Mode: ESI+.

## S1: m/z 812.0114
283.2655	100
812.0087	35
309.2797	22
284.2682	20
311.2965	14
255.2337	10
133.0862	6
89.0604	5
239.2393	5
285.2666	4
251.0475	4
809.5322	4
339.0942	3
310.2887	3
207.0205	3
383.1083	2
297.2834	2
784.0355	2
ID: Small ions: 89.0604 C4H9O2+. Formula: undetermined. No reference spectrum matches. Elutes at 665 s.

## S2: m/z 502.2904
459.2483	100	C21H41NaO7P+
475.2130	59
339.2914	40
460.2521	28
476.2172	17
502.2882	12	precursor
441.2413	9
195.0033	9	C3H9NaO6P+
340.2925	8
493.2256	8
457.2018	6
228.9789	6
477.2170	6
120.9655	6
308.9459	5
461.2570	5
172.9522	5
379.2776	5
ID: Ion C23H46NNaO7P+, likely [M+Na]+ of C23H46NO7P; structure open. A better scan would help confirm this. Elutes at 398 s.

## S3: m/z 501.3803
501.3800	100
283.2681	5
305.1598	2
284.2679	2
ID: Best ion formula, uncertain: C28H53O7+. Elutes at 481 s.

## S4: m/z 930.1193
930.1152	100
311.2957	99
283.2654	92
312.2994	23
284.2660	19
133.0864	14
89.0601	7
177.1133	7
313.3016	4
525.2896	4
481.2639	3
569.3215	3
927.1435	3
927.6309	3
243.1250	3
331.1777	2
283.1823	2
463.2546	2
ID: Small ions: 89.0601 C4H9O2+. Formula: undetermined. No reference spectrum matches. Elutes at 694 s.

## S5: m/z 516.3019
133.0857	100
499.2758	69	C22H43O12+
155.0692	41	C8H11O3+
89.0597	27	C4H9O2+
177.1120	25	C8H17O4+
305.1576	23
500.2759	20
111.0427	20
87.0450	17
99.0426	16
131.0713	15
195.1260	15	C11H17NO2+•
199.0985	13	C13H13NO+•
125.0631	12
134.0917	12
500.3133	12
ID: Ion C22H46NO12+, likely [M+NH4]+ of C22H42O12; structure open. Elutes at 186 s.
Candidates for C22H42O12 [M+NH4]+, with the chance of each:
  OCCOCCOCCOCCOC1COC2C(OCCOCCOCCOCCO)COC12, p=0.35
  O=C(CCCCC(=O)OCCOCCOCCOCCO)OCCOCCOCCOCCO, p=0.16
  not listed, p=0.49

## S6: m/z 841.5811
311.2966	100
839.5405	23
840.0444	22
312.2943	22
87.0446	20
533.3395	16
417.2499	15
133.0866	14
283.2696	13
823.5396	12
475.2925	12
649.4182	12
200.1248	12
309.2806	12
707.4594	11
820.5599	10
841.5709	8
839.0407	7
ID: Small ions: 87.0446 C4H7O2+. Formula: undetermined. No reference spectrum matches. Elutes at 618 s.

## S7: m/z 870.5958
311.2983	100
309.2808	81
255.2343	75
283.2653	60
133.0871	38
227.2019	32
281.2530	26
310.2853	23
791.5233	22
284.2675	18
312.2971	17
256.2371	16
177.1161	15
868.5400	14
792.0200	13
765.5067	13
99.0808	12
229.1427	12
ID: Small ions: 99.0808 C6H11O+. Formula: undetermined. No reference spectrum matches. Elutes at 629 s.

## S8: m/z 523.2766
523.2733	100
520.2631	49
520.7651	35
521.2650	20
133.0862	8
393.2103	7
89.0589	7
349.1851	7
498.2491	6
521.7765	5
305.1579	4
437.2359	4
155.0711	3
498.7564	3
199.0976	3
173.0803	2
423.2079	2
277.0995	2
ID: Small ions: 155.0711 C8H11O3+, 89.0589 C4H9O2+. Formula: undetermined. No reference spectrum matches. Elutes at 218 s.

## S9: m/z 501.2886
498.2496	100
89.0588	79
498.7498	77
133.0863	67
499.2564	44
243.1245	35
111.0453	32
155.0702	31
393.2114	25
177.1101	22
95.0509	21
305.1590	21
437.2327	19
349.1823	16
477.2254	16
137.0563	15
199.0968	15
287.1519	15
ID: Small ions: 89.0588 C4H9O2+. Possible markers: 89.0588 (polyethylene glycol unit). Formula: undetermined. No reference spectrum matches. Elutes at 218 s.

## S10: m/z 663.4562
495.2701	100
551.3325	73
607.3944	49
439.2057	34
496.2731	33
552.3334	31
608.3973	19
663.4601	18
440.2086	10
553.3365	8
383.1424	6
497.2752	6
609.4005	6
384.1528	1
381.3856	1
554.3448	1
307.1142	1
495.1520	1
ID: Ion formula C42H64O4P+; adduct and structure open. Elutes at 677 s.

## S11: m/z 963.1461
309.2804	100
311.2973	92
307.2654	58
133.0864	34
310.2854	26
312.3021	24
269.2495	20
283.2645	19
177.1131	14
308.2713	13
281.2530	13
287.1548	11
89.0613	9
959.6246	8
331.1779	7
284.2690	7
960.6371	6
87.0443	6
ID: Small ions: 87.0443 C4H7O2+. Formula: undetermined. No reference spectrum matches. Elutes at 634 s.

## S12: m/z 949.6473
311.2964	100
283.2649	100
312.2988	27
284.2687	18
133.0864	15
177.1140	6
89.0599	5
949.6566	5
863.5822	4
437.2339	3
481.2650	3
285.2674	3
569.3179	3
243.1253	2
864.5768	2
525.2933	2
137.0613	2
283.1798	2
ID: Small ions: 89.0599 C4H9O2+. Formula: undetermined. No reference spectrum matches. Elutes at 688 s.

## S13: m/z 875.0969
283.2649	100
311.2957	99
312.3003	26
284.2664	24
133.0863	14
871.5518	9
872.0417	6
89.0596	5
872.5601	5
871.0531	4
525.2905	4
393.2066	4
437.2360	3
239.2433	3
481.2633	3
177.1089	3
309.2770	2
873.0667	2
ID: Small ions: 89.0596 C4H9O2+. Formula: undetermined. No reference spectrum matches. Elutes at 696 s.

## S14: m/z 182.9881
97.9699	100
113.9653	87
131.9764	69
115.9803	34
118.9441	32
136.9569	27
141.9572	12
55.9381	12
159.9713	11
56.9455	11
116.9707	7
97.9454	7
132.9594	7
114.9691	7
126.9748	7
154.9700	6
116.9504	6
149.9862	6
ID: Likely inorganic or metal-containing ion. Elutes at 752 s.

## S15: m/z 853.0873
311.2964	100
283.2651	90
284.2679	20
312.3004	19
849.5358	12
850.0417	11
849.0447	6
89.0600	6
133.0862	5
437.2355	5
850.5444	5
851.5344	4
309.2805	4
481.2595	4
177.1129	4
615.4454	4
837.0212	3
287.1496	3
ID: Small ions: 89.0600 C4H9O2+. Formula: undetermined. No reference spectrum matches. Elutes at 701 s.

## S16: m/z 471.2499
431.2169	100
447.1823	62
311.2598	50	C19H35O3+
432.2203	16
448.1844	14
465.1941	13
429.1714	11
312.2614	10
413.2075	9
228.9804	7
120.9658	7
210.9673	6
195.0031	6	C3H9NaO6P+
176.9952	6
311.1859	5
431.1666	5
308.9369	5
145.9984	4
ID: Best ion formula, uncertain: C22H41NaO7P+. This ion alone may not settle the call. Elutes at 364 s.

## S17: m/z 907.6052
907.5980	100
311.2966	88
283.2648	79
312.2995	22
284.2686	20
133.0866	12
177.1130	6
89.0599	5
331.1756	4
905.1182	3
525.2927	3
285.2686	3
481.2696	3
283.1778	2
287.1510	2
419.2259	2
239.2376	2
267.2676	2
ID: Small ions: 89.0599 C4H9O2+. Formula: undetermined. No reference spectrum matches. Elutes at 694 s.

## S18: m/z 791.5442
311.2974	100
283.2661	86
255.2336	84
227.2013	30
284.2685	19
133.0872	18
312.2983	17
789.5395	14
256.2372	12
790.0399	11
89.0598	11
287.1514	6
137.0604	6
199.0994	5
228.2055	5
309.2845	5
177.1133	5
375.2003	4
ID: Small ions: 137.0604 C8H9O2+, 89.0598 C4H9O2+. Formula: undetermined. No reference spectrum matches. Elutes at 629 s.

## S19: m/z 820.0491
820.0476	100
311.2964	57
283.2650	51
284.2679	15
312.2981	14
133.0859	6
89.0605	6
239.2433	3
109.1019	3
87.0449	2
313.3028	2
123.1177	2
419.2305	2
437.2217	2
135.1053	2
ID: Small ions: 109.1019 C8H13+, 89.0605 C4H9O2+. Formula: undetermined. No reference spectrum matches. Elutes at 702 s.

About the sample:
Species: Leptospira
Instrument: maXis
Medium: medium with vitamin B12
Method: C18 LC-MS/MS positive mode, maXis
Strain: Paris
Dataset: Leptospira-media-test
Repository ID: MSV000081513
